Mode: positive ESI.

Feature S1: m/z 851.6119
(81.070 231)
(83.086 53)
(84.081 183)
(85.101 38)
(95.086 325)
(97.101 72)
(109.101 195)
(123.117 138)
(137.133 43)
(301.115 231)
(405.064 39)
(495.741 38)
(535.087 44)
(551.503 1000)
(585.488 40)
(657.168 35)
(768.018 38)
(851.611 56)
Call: Small ions: 123.117 C9H15+, 109.101 C8H13+, 97.101 C7H13+, 95.086 C7H11+, 84.081 C5H10N+, 83.086 C6H11+, 81.070 C6H9+. Commonly read as 84.081 (lysine or pipecolate immonium), though other structures fit. Retention time: 5.3 min.

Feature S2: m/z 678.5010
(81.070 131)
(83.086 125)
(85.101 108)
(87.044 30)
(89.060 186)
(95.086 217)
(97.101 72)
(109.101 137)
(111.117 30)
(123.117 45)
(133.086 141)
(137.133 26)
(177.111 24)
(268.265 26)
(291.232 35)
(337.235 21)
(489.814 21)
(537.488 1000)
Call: Small ions: 133.086 C6H13O3+, 109.101 C8H13+, 97.101 C7H13+, 95.086 C7H11+, 89.060 C4H9O2+, 85.101 C6H13+, 83.086 C6H11+, 81.070 C6H9+. Commonly read as 89.060 (polyethylene glycol unit), though other structures fit. Retention time: 5.3 min.

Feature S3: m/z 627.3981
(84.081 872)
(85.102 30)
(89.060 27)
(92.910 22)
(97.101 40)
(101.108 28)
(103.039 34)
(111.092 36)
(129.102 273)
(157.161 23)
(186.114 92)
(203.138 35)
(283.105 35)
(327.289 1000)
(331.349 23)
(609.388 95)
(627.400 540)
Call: Small ions: 84.081 C5H10N+. Commonly read as 84.081 (lysine or pipecolate immonium), though other structures fit. Retention time: 5.4 min.

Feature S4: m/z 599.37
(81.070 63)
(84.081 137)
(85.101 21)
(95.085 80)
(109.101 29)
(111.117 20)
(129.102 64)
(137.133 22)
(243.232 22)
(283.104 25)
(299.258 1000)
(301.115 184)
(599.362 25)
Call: Small ions: 95.085 C7H11+, 84.081 C5H10N+, 81.070 C6H9+. Retention time: 5.4 min.

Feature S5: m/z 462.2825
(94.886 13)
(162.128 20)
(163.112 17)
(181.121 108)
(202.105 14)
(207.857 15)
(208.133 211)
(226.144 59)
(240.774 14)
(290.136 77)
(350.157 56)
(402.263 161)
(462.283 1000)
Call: Small ions: 162.128 C11H16N+. Retention time: 5.5 min.

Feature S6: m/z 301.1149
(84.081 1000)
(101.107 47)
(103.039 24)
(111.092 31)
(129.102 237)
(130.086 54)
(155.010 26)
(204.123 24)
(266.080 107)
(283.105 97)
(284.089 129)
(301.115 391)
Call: Small ions: 84.081 C5H10N+. Commonly read as 84.081 (lysine or pipecolate immonium), though other structures fit. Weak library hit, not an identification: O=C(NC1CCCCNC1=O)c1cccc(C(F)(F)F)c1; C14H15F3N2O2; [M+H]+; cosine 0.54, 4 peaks. Retention time: 5.5 min.

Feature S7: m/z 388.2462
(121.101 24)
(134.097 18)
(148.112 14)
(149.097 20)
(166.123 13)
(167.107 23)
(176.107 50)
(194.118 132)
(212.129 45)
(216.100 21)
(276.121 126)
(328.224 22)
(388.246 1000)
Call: Small ions: 166.123 C10H16NO+, 149.097 C10H13O+, 148.112 C10H14N+, 134.097 C9H12N+, 121.101 C9H13+. Retention time: 5.5 min.

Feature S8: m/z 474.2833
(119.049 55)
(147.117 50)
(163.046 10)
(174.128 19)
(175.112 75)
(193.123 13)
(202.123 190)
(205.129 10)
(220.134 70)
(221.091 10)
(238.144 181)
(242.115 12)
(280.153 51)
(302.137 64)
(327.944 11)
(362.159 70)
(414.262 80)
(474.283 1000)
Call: Small ions: 174.128 C12H16N+, 147.117 C11H15+. Retention time: 5.5 min.

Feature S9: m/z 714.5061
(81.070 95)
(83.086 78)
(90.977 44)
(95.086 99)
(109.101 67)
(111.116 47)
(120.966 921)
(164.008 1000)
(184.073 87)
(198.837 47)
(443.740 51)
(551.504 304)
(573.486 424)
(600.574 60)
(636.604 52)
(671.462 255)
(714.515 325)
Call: Small ions: 109.101 C8H13+, 95.086 C7H11+, 83.086 C6H11+, 81.070 C6H9+. Retention time: 5.5 min.

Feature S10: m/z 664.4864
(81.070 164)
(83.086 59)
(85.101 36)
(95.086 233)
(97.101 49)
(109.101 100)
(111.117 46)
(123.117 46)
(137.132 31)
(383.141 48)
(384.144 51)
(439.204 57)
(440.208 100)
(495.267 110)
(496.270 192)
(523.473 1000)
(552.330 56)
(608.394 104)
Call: Small ions: 109.101 C8H13+, 95.086 C7H11+, 83.086 C6H11+, 81.070 C6H9+. Retention time: 5.6 min.

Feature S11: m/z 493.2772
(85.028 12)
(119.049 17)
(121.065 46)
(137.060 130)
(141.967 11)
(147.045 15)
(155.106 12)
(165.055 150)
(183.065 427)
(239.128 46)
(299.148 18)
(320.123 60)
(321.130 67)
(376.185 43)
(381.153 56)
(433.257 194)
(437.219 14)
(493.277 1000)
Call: Unassigned. Retention time: 5.6 min.

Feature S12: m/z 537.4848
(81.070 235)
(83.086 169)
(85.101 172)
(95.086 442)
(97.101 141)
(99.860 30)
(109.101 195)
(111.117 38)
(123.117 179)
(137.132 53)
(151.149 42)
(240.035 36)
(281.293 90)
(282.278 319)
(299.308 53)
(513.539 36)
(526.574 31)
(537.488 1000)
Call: Small ions: 151.149 C11H19+, 137.132 C10H17+, 123.117 C9H15+, 111.117 C8H15+, 109.101 C8H13+, 97.101 C7H13+, 95.086 C7H11+, 85.101 C6H13+, 83.086 C6H11+, 81.070 C6H9+. Retention time: 5.6 min.

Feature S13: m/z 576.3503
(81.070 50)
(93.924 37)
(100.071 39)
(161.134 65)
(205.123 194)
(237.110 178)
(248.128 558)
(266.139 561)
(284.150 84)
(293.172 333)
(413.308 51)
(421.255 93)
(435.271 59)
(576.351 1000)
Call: Small ions: 81.070 C6H9+. Retention time: 5.6 min.

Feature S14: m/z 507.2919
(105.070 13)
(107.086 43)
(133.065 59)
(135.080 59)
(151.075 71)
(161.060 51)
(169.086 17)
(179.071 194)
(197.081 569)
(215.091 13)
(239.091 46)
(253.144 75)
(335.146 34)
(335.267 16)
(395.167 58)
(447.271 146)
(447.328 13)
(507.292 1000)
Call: Small ions: 107.086 C8H11+. Retention time: 5.6 min.

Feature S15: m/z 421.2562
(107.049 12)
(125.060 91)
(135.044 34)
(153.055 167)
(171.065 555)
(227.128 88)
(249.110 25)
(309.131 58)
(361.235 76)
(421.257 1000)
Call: Small ions: 153.055 C8H9O3+. Retention time: 5.7 min.

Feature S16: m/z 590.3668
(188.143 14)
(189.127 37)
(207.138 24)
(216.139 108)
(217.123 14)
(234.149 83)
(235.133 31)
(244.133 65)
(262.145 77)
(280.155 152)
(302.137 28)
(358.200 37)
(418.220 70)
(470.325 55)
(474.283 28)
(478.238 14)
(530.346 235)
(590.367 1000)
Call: Unassigned. Retention time: 5.7 min.

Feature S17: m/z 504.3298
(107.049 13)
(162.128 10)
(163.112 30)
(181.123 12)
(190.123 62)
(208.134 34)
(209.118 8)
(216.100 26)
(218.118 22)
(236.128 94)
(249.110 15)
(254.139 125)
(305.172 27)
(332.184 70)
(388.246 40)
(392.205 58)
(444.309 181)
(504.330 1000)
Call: Small ions: 163.112 C11H15O+, 162.128 C11H16N+, 107.049 C7H7O+. Retention time: 5.7 min.

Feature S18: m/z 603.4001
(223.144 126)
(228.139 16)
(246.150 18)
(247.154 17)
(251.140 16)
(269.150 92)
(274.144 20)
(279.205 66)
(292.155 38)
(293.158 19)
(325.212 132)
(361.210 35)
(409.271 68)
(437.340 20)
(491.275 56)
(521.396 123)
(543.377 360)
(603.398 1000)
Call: Unassigned. Retention time: 5.7 min.

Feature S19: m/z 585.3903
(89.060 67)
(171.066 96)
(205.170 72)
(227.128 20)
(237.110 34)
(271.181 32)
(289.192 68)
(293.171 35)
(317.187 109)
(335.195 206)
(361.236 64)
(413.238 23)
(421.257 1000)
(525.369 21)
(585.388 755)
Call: Small ions: 89.060 C4H9O2+. Retention time: 5.7 min.

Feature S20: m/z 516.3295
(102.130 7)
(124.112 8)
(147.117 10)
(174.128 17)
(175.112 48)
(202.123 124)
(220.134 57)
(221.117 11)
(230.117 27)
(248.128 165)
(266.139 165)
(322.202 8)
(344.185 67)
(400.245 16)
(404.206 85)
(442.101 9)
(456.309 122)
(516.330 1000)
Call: Small ions: 174.128 C12H16N+, 147.117 C11H15+. Retention time: 5.7 min.

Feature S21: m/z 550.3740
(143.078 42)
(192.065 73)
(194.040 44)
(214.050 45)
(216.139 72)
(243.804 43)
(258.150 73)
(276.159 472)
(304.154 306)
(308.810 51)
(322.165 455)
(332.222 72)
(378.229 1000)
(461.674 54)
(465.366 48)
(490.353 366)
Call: Not annotated. Retention time: 5.8 min.

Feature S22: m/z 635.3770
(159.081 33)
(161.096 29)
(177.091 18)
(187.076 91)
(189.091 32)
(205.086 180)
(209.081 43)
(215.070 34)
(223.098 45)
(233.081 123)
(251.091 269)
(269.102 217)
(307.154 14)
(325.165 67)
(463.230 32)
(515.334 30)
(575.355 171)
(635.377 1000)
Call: No confident match or formula. Retention time: 5.8 min.

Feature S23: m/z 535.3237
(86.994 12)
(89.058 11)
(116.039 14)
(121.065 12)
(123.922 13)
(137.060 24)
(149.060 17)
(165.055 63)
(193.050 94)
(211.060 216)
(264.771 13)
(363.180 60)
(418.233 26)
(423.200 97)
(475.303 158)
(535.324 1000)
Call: Small ions: 121.065 C8H9O+. Retention time: 5.8 min.

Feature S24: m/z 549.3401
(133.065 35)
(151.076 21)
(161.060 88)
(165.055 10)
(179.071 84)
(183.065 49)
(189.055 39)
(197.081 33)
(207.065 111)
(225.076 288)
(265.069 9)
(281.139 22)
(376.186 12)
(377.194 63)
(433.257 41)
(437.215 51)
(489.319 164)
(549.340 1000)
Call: Unassigned. Retention time: 5.8 min.

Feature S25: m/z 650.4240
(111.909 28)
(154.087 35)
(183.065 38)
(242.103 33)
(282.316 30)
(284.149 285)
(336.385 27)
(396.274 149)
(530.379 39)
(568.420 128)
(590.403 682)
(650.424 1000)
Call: Small ions: 154.087 C8H12NO2+. Retention time: 5.8 min.

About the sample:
Organism or sample type: Bacillus subtilis
MS platform: Q Exactive
Preparation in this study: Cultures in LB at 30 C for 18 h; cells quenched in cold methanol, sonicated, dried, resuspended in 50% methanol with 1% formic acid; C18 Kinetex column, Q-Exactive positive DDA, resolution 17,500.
Study design: Bacillus subtilis ALBA01 was compared before (pre-ST) and after (post-ST) coculture with the soil fungus Setophoma terrestris, along with a B. subtilis 3610 wild type and a surfactin (srfAA) knockout. Cells and cell-free supernatants were profiled by LC-MS/MS to find metabolite differences, notably lipopeptides.
Medium: LB
Data set: Bacilus subtilis fungus interaction II
Repository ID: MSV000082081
